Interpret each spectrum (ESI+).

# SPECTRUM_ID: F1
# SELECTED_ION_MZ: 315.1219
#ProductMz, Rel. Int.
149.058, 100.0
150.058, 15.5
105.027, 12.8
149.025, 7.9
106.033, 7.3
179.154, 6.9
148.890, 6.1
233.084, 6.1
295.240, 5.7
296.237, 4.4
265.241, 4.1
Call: Ion formula C18H19O5+; adduct and structure open. A better scan would help confirm this. Much of the strong signal is not assigned to this ion. Eluted at 7.6 min.

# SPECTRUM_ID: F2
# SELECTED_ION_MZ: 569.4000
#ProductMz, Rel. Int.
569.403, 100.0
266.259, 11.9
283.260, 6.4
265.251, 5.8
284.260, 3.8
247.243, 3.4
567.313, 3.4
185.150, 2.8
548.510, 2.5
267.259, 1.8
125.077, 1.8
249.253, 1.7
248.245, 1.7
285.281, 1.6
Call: Ion formula probably C30H58NaO8+. This ion alone may not settle the call. Eluted at 7.7 min.

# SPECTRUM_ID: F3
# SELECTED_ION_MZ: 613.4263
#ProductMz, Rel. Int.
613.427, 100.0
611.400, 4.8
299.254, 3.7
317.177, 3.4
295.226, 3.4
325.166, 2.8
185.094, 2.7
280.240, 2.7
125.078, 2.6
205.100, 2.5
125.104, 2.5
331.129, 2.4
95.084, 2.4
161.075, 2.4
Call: C32H62NaO9+; most likely C32H62O9 as [M+Na]+. No structure assigned. This ion alone may not settle the call. Confidence 0.71. Eluted at 7.7 min.

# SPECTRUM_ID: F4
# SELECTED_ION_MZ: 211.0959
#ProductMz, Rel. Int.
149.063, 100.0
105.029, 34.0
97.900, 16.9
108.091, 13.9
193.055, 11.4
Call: Ion formula probably C11H15O4+. Much of the strong signal is not assigned to this ion. Eluted at 7.7 min.

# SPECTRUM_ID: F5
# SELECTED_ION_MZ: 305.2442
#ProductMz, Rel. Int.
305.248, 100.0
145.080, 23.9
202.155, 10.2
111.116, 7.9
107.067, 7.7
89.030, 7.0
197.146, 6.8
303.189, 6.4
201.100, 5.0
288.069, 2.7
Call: Ion formula C18H34NaO2+; adduct and structure open. This ion alone may not settle the call. Eluted at 7.7 min.

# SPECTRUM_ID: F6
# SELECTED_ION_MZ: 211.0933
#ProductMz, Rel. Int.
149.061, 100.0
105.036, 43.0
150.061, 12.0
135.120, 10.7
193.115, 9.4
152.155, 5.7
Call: [M+H]+ of C11H14O4, probably 2-(2-Hydroxyethoxy)ethyl benzoate, O=C(OCCOCCO)c1ccccc1. Likely class: Benzene and substituted derivatives. A better scan would help confirm this. Confidence 0.73. Eluted at 7.8 min.
Possible structures for C11H14O4 [M+H]+ (probability): 2-(2-Hydroxyethoxy)ethyl benzoate, O=C(OCCOCCO)c1ccccc1, p=0.73 | other, p=0.27

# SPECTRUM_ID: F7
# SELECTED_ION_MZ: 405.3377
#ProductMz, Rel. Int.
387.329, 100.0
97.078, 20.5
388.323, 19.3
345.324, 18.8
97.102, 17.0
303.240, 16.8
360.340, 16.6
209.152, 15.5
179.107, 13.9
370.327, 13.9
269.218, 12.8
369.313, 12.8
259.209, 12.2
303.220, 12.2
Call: Precursor loses H2O to 387.329. Peaks explained: 387.329 C26H43O2+, 209.152 C13H21O2+, 97.102 C7H13+. Ion formula probably C26H45O3+. Confidence 0.57. Eluted at 7.8 min.
Possible structures for C26H44O3 [M+H]+ (probability): CC(C)CCCC(C)C1CCC2C3CCC(=O)C(C)(CCC(=O)O)C3CCC12C, p=0.38 | CCOC(=O)CCC(C)C1CCC2C3CCC4CC(O)CCC4(C)C3CCC12C, p=0.04 | other, p=0.58

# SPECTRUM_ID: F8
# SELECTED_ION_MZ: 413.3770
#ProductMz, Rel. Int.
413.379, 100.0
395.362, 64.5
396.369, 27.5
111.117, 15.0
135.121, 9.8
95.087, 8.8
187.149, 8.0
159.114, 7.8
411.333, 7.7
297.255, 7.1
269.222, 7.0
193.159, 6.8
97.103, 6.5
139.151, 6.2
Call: Ion formula C29H49O+; adduct and structure open. A better scan would help confirm this. Eluted at 7.9 min.

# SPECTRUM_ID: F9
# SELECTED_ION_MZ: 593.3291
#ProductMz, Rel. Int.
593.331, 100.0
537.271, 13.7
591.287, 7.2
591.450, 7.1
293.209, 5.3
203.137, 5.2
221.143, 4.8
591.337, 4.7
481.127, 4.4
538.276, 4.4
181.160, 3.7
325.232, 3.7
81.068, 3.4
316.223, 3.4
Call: Precursor loses C4H8 to 537.271. No formula scored well. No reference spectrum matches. Eluted at 7.9 min.

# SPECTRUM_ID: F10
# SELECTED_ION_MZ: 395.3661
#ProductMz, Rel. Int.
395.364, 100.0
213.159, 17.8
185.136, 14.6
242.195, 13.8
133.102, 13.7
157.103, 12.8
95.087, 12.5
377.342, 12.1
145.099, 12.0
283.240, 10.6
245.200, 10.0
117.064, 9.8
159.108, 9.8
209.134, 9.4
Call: Ion formula probably C29H47+. A better scan would help confirm this. Eluted at 7.9 min.

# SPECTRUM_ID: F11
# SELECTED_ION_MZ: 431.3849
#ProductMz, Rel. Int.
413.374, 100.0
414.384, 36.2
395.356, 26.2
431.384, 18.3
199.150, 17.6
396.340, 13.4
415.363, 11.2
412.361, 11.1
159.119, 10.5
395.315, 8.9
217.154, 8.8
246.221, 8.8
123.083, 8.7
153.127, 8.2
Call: Precursor loses H2O to 413.374. Ion formula C29H51O2+; adduct and structure open. A better scan would help confirm this. Confidence 0.95. Eluted at 7.9 min.

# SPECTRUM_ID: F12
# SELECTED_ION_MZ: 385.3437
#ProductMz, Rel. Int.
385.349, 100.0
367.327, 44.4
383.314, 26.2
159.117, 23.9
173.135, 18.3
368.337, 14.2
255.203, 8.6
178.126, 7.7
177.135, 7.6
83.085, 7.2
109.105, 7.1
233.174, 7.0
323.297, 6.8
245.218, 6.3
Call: Ion formula probably C27H45O+. A better scan would help confirm this. Eluted at 7.9 min.

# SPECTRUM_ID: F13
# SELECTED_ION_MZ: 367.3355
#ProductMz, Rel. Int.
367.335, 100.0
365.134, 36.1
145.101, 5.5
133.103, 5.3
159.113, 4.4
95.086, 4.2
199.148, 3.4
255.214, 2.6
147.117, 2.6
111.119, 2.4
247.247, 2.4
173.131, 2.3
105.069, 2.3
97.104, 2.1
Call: Ion formula probably C27H43+. A better scan would help confirm this. Eluted at 8.0 min.

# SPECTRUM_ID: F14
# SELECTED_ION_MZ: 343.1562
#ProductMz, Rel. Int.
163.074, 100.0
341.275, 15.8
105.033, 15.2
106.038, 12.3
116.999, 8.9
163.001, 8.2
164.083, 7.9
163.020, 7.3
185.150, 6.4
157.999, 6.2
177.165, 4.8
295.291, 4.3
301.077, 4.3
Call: Main product ions: 163.074 C10H11O2+, 105.033 C7H5O+. Tentatively Di(propylene glycol) dibenzoate, CC(COCC(C)OC(=O)c1ccccc1)OC(=O)c1ccccc1 (C20H22O5, [M+H]+). Confidence 0.57. Eluted at 8.0 min.
Possible structures for C20H22O5 [M+H]+ (probability): Di(propylene glycol) dibenzoate, CC(COCC(C)OC(=O)c1ccccc1)OC(=O)c1ccccc1, p=0.57 | other, p=0.43

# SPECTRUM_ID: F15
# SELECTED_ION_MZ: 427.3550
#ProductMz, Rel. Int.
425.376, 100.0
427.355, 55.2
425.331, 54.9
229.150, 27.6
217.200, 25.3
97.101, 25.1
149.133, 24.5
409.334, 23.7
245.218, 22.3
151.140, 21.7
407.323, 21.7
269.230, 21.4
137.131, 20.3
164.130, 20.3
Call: Ion formula probably C29H47O2+. A better scan would help confirm this. Much of the strong signal is not assigned to this ion. Eluted at 8.0 min.

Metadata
Organism: Homo sapiens
Mass spectrometer: maXis
Preparation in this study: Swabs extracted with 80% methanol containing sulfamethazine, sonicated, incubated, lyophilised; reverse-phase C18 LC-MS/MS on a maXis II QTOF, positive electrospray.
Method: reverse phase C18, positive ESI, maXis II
Extract: 80% methanol
Clinical group: deceased
Treatment: decomposition of donor body outdoors
Material: skin swab
Title: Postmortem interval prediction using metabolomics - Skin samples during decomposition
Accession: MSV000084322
